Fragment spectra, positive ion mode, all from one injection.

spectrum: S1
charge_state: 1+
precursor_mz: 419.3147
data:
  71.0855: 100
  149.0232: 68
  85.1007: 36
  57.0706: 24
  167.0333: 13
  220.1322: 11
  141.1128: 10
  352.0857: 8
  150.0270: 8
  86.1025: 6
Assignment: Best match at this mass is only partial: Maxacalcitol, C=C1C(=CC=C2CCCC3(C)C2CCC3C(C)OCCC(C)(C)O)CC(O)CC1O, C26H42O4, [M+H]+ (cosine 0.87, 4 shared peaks). Ranked ion formulas (unconfirmed): C26H43O4+, score 0.80. If right, neutral C26H42O4, [M+H]+. Assuming C26H43O4+: main product ions: 167.0333 C8H7O4+, 149.0232 C8H5O3+, 85.1007 C6H13+, 71.0855 C5H11+, 57.0706 C4H9+. RT 1118 s.

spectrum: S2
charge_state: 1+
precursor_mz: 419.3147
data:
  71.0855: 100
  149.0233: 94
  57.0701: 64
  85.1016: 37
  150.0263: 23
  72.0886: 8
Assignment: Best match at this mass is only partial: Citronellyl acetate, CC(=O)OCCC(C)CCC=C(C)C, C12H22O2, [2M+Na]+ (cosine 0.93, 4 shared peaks). Ranked ion formulas (unconfirmed): C26H43O4+, score 0.83. If right, neutral C26H42O4, [M+H]+. Assuming C26H43O4+: fragment formulas: 149.0233 C8H5O3+, 85.1016 C6H13+, 71.0855 C5H11+, 57.0701 C4H9+. RT 1302 s.

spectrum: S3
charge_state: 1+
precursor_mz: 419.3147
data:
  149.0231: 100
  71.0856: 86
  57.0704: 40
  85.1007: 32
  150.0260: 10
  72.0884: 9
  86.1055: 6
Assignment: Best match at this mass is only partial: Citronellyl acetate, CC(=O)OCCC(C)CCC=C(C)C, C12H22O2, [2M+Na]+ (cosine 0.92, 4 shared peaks). Ranked ion formulas (unconfirmed): C26H43O4+, score 0.83. If right, neutral C26H42O4, [M+H]+. Assuming C26H43O4+: peaks explained: 149.0231 C8H5O3+, 85.1007 C6H13+, 71.0856 C5H11+, 57.0704 C4H9+. RT 1263 s.

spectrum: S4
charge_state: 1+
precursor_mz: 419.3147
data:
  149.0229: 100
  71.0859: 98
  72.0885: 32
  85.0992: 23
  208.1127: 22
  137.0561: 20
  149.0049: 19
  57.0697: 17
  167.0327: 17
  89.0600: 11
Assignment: Likely formula C26H42O4 ([M+H]+, ion C26H43O4+). Likely class: Benzene and substituted derivatives. A better scan would help confirm this. (p = 0.93). RT 1189 s.
Fragment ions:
167.0327: C8H7O4+
149.0229: C8H5O3+
71.0859: C5H11+
57.0697: C4H9+

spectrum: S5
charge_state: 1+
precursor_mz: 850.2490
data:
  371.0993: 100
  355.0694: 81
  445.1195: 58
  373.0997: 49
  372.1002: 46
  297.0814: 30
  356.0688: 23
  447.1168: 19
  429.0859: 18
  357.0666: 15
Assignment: Likely siloxane background ion. A better scan would help confirm this. (p = 0.93). RT 1253 s.

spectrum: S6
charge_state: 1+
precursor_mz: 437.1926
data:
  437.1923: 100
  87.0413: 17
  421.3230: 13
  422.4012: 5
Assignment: Best ion formula, uncertain: C24H30NaO6+. A better scan would help confirm this. RT 1134 s.

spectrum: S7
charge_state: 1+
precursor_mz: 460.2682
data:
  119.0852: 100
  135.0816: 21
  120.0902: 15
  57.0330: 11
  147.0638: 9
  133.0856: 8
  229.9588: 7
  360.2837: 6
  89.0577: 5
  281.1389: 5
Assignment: Best ion formula, uncertain: C26H38NO6+. A better scan would help confirm this. (p = 0.85). RT 1116 s.
Fragment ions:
281.1389: C15H21O5+
119.0852: C9H11+
57.0330: C3H5O+

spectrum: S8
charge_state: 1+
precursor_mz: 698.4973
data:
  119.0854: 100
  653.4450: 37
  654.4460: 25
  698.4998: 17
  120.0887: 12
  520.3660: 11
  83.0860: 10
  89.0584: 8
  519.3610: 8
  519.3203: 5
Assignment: Low-mass fragments fit 119.0854 C9H11+, 83.0860 C6H11+. RT 1090 s.

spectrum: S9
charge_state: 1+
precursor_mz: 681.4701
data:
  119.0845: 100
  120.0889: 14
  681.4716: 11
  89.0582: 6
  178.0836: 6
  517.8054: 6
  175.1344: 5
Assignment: Best ion formula, uncertain: C42H65O7+. Another ion of the same compound would help confirm this. (p = 0.59). RT 1229 s.
Fragment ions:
681.4716: C42H65O7+ (precursor)
119.0845: C9H11+

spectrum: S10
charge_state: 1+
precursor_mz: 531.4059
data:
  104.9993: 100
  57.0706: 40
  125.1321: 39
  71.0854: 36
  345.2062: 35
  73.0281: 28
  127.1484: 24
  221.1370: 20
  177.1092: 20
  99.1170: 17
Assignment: Best ion formula, uncertain: C30H59O5S+. RT 1132 s.

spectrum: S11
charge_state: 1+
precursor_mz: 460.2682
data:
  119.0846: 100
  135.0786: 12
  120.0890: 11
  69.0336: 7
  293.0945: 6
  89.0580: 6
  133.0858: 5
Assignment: The ion is C26H38NO6+. A better scan would help confirm this. (p = 0.91). RT 1186 s.
Fragment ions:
119.0846: C9H11+
69.0336: C4H5O+

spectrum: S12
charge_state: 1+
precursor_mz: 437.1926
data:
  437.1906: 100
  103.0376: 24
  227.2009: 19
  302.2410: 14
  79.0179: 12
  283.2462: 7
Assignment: Best ion formula, uncertain: C24H30NaO6+. A better scan would help confirm this. RT 1288 s.

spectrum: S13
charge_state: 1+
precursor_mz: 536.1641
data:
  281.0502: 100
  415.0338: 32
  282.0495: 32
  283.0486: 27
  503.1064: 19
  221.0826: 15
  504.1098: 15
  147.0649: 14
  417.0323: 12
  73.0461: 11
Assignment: Likely siloxane background ion. (p = 0.95). RT 1256 s.

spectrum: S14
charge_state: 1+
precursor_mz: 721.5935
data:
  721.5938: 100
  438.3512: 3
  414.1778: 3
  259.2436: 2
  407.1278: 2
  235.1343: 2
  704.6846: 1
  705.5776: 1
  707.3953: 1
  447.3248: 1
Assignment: Best ion formula, uncertain: C42H82NaO7+. A better scan would help confirm this. RT 1309 s.

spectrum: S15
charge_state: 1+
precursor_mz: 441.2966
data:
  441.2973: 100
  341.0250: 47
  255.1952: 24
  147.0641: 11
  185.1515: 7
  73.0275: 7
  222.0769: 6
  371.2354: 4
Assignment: Best ion formula, uncertain: C26H42NaO4+. A better scan would help confirm this. RT 1250 s.

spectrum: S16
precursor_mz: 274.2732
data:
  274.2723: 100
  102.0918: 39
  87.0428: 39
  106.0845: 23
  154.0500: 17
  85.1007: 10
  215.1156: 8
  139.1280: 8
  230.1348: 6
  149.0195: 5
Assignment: The ion is C16H36NO2+. RT 1218 s.

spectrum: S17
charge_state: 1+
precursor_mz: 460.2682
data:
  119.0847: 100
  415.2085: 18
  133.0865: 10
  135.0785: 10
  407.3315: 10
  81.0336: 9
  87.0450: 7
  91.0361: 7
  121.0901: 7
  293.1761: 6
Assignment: Best ion formula, uncertain: C26H38NO6+. (p = 0.81). RT 1300 s.
Fragment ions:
415.2085: C24H31O6+ (loss of C2H7N)
293.1761: C17H25O4+
119.0847: C9H11+
81.0336: C5H5O+

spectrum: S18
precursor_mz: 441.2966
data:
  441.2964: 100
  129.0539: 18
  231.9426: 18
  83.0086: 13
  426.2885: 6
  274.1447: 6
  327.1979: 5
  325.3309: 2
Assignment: Best ion formula, uncertain: C26H42NaO4+. RT 1169 s.

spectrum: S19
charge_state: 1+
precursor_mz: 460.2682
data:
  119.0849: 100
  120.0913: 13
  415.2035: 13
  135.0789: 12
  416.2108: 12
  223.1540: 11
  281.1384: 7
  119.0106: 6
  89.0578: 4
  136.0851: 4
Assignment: Best ion formula, uncertain: C26H38NO6+. A better scan would help confirm this. (p = 0.83). RT 1159 s.
Fragment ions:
281.1384: C15H21O5+
223.1540: C10H23O5+
119.0849: C9H11+

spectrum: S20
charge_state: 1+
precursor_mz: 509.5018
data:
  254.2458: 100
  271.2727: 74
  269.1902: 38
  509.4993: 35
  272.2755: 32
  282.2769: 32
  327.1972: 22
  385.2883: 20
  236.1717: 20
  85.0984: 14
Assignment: The ion is C32H65N2O2+. A better scan would help confirm this. RT 1238 s.

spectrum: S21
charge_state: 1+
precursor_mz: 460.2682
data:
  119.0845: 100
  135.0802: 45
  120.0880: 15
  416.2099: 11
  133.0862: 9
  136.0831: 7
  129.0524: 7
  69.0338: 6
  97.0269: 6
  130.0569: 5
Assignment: Best ion formula, uncertain: C26H38NO6+. A better scan would help confirm this. (p = 0.70). RT 1247 s.
Fragment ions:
135.0802: C9H11O+
119.0845: C9H11+
69.0338: C4H5O+

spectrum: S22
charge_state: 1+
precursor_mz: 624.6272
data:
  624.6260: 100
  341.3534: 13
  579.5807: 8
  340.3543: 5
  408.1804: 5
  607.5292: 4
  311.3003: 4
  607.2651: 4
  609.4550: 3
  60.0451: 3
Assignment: The ion is C40H82NO3+. A better scan would help confirm this. RT 1129 s.

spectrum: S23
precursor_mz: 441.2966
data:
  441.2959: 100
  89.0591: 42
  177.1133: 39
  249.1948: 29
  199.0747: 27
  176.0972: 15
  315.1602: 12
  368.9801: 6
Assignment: The ion is C26H42NaO4+. Another ion of the same compound would help confirm this. RT 1138 s.

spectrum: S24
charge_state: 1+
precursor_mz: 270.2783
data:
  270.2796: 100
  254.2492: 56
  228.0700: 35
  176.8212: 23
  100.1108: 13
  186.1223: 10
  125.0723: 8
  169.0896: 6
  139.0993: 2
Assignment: Best ion formula, uncertain: C17H36NO+. A better scan would help confirm this. RT 1160 s.

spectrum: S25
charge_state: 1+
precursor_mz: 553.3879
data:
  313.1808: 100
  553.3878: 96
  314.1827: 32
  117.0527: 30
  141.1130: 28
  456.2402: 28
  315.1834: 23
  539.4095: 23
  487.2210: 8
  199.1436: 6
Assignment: Best ion formula, uncertain: C30H58NaO5S+. A better scan would help confirm this. RT 1127 s.

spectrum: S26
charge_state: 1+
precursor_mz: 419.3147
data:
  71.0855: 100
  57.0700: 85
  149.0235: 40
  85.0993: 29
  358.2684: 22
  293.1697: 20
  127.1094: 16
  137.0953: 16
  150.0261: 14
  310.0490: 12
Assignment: Likely formula C26H42O4 ([M+H]+, ion C26H43O4+). Likely class: Benzene and substituted derivatives. A better scan would help confirm this. (p = 0.88). RT 1149 s.
Fragment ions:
149.0235: C8H5O3+
137.0953: C9H13O+
71.0855: C5H11+
57.0700: C4H9+
Structure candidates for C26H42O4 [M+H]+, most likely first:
Bis(3,5,5-trimethylhexyl) phthalate, CC(CCOC(=O)c1ccccc1C(=O)OCCC(C)CC(C)(C)C)CC(C)(C)C: 12%
Diisononyl phthalate, CC(C)CCCCCCOC(=O)c1ccccc1C(=O)OCCCCCCC(C)C: 11%
CC(C)CCCCCCCOC(=O)c1ccccc1C(=O)OCCCCCC(C)C: 3%
something else: 74%

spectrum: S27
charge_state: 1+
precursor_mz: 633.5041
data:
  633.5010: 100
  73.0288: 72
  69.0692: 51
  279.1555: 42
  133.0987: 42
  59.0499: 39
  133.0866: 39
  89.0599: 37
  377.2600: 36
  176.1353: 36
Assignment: Best ion formula, uncertain: C34H69N2O8+. (p = 0.57). RT 1290 s.
Fragment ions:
633.5010: C34H69N2O8+ (precursor)
279.1555: C11H23N2O6+
73.0288: C3H5O2+
69.0692: C5H9+
59.0499: C3H7O+
Structure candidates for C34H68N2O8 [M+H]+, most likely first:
rhizochalin, CC(N)C(O)CCCCCCCC(=O)CCCCCCCCCCCCCCC(OC1OC(CO)C(O)C(O)C1O)C(C)N: 38%
CC(N)C(O)CCCCCCCCCCCCCCC(=O)CCCCCCCC(OC1OC(CO)C(O)C(O)C1O)C(C)N: 3%
something else: 59%

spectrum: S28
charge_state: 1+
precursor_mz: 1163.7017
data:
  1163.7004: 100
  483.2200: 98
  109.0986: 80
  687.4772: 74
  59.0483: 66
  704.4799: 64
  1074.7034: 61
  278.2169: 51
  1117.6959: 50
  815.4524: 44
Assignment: Precursor loses CH2O2 to 1117.6959. Low-mass fragments fit 59.0483 C3H7O+. RT 1261 s.

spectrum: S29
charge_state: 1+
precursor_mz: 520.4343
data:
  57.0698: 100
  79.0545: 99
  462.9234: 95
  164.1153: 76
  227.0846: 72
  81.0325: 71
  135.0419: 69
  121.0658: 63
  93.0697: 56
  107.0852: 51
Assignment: Best ion formula, uncertain: C32H58NO4+. A better scan would help confirm this. RT 1276 s.

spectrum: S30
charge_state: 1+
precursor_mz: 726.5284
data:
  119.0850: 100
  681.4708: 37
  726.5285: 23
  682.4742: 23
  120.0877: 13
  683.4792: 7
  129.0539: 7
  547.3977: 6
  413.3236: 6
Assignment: Precursor loses C2H7N to 681.4708. Low-mass fragments fit 119.0850 C9H11+. RT 1228 s.

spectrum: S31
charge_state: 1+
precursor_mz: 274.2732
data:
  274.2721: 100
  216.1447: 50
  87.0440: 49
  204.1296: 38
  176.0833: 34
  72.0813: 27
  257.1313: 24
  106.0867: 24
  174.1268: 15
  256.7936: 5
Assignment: Best ion formula, uncertain: C16H36NO2+. RT 1159 s.

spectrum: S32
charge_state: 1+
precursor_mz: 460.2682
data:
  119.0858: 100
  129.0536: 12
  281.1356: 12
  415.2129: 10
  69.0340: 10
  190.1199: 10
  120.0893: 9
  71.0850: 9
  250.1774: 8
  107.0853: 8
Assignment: The ion is C26H38NO6+. A better scan would help confirm this. (p = 0.94). RT 1090 s.
Fragment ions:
415.2129: C24H31O6+ (loss of C2H7N)
129.0536: C6H9O3+
119.0858: C9H11+
107.0853: C8H11+
71.0850: C5H11+
69.0340: C4H5O+

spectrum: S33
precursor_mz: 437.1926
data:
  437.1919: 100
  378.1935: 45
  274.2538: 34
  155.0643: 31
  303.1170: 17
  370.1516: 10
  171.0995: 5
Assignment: Best ion formula, uncertain: C24H30NaO6+. A better scan would help confirm this. RT 1176 s.

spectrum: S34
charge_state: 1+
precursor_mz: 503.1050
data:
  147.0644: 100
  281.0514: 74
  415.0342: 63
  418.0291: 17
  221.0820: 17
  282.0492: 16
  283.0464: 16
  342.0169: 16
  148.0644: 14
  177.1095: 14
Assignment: Likely siloxane background ion. (p = 0.95). RT 1253 s.

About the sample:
Organism or sample type: Tolypocladium inflatum
Instrument: 6545 Q-TOF LC/MS
Study design: Prefractions and HPLC fractions from four Tolypocladium fungal species were analysed by LC-MS and molecular networking to find peptaibols and related peptides such as tolypocladamide. The runs include methanol blanks and successive fractionation steps of T. inflatum.
Preparation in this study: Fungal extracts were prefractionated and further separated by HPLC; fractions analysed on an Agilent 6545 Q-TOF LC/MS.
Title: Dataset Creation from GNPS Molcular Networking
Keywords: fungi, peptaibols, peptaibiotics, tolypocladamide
